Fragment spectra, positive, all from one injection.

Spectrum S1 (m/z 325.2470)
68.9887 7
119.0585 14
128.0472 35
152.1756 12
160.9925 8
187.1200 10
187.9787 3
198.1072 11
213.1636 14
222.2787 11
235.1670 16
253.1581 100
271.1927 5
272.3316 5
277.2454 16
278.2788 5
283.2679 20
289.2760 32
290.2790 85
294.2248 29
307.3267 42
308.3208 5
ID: The ion is C18H33N2O3+. A better scan would help confirm this. Some main peaks are unassigned, so the spectrum may be mixed. Eluted at 911 s.

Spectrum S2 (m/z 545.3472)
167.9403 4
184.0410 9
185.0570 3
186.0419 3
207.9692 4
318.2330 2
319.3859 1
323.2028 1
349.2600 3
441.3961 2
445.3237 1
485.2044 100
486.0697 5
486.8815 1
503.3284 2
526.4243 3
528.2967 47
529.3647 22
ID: Ion formula probably C31H50N2O4P+. Another ion of the same compound would help confirm this. Some main peaks are unassigned, so the spectrum may be mixed. Eluted at 916 s.

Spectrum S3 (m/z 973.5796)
263.0507 3
319.0114 10 C11H13O7P2+
375.1315 45 C13H29O8P2+
431.2076 53
487.2648 100
ID: Ion formula probably C58H87O8P2+. A better scan would help confirm this. Confidence 0.82. Eluted at 927 s.
Ranked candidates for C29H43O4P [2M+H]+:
  CC(C)(C)c1cc2c(c(C(C)(C)C)c1)OP(=O)(O)Oc1c(cc(C(C)(C)C)cc1C(C)(C)C)C2: 0.30
  none of these: 0.70

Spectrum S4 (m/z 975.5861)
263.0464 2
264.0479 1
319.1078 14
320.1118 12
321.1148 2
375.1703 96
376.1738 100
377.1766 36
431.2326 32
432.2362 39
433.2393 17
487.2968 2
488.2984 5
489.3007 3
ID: Ion formula probably C58H87O8P2+. What was isolated is the M+2 isotope of that ion. Confidence 0.72. Eluted at 928 s.

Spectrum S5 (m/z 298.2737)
163.2000 1
171.1956 2
184.9847 4
193.0176 2
245.3037 16
263.2600 37
264.2876 1
280.2316 14
281.2466 100 C18H33O2+ (NH3 lost)
281.8678 6
ID: Ion formula probably C18H36NO2+. A better scan would help confirm this. Confidence 0.87. Eluted at 930 s.

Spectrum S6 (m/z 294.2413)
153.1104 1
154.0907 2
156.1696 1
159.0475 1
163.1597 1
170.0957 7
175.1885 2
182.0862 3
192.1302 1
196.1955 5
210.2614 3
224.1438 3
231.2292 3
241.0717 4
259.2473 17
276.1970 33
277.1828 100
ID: The ion is C18H32NO2+. A better scan would help confirm this. Some main peaks are unassigned, so the spectrum may be mixed. Eluted at 964 s.

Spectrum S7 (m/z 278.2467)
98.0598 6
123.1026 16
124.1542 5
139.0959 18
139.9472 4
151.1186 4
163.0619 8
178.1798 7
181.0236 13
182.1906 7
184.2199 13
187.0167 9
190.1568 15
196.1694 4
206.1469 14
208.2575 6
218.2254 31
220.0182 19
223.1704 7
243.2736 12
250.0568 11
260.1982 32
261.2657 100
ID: The ion is C18H32NO+. A better scan would help confirm this. Some main peaks are unassigned, so the spectrum may be mixed. Eluted at 967 s.

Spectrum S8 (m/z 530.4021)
93.0699 6 C7H9+
95.0850 5 C7H11+
103.0386 44 C4H7O3+
119.0853 7 C9H11+
121.0643 32 C8H9O+
128.9530 5
133.0853 100
147.0797 7 C10H11O+
157.0494 6 C7H9O4+
165.0904 56 C10H13O2+
177.1113 24
191.1075 5
203.1785 11 C15H23+
209.1163 25 C12H17O3+
235.1317 4
247.2046 23 C17H27O+
248.2082 4
269.2245 5 C20H29+
271.1529 11 C14H23O5+
291.2307 61 C19H31O2+
315.1777 8
330.2774 5
335.2583 6
359.2049 100 C18H31O7+
389.2680 29
389.2951 29
485.3451 45 C27H49O7+ (C2H7N lost)
530.4022 70 precursor
ID: C29H56NO7+; most likely C29H52O7 as [M+NH4]+. No structure assigned. Confidence 0.89. Eluted at 971 s.
Ranked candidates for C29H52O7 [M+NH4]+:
  CCCCCCCCCc1ccc(OCCOCCOCCOCCOCCOCCOCC)cc1: 0.10
  CCCCCCCCC(C)(C)c1ccc(OCCOCCOCCOCCOCCOCCO)cc1 (in silico): 0.03
  none of these: 0.87

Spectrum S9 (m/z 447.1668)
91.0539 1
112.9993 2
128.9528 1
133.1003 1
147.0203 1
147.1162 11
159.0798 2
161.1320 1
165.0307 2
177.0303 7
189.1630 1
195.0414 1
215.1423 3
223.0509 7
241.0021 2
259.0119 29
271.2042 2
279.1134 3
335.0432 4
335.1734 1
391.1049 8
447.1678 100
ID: Neutral losses: C4H8 to 391.1049. Small ions: 147.1162 C11H15+. Formula candidates: C20H33O7P2+ 0.26. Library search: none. Eluted at 973 s.

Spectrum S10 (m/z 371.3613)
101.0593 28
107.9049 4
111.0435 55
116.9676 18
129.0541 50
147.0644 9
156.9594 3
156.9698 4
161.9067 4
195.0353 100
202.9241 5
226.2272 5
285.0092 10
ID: Small ions: 129.0541 C6H9O3+, 101.0593 C5H9O2+. No formula scored well. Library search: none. Eluted at 977 s.

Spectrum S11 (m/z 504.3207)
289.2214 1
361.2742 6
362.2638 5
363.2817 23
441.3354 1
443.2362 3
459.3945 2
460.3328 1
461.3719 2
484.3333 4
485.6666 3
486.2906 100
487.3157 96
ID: Ion formula probably C29H47NO4P+. A better scan would help confirm this. Eluted at 980 s.

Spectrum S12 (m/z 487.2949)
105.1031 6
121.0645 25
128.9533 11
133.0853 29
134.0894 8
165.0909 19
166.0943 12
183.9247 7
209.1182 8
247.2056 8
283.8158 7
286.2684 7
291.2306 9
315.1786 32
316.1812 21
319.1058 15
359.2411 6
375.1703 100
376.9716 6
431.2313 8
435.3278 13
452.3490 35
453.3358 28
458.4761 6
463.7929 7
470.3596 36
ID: [M+H]+ of C29H43O4P; best candidate, uncertain: CC(C)(C)c1cc2c(c(C(C)(C)C)c1)OP(=O)(O)Oc1c(cc(C(C)(C)C)cc1C(C)(C)C)C2. Eluted at 981 s.

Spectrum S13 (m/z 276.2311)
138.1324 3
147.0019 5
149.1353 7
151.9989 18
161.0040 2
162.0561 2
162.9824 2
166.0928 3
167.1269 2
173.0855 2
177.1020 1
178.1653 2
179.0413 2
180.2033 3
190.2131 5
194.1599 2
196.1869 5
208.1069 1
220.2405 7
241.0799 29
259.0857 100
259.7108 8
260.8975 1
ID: The ion is C18H30NO+. A better scan would help confirm this. Some main peaks are unassigned, so the spectrum may be mixed. Eluted at 990 s.

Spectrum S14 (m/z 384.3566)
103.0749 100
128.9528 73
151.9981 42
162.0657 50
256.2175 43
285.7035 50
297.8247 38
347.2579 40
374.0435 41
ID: Ion formula probably C22H46N3O2+. A better scan would help confirm this. Eluted at 995 s.

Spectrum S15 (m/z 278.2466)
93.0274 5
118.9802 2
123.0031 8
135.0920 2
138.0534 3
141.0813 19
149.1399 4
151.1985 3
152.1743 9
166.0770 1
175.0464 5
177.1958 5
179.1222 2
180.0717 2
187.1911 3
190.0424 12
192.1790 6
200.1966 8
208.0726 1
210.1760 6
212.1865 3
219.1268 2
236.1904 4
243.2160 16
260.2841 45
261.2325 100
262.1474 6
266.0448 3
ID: The ion is C18H32NO+. A better scan would help confirm this. Some main peaks are unassigned, so the spectrum may be mixed. Eluted at 1027 s.

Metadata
Sample origin: Mus musculus
Acquired on: LTQ Orbitrap Velos
Preparation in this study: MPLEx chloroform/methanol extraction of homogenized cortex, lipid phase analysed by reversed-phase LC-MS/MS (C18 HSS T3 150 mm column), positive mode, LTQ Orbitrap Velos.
Treatment: wild-type West Nile virus
Strain: C57BL/6J
Time: 4 days
Material: brain cortex
Extract: MPLEx chloroform/methanol, lipid phase
Method: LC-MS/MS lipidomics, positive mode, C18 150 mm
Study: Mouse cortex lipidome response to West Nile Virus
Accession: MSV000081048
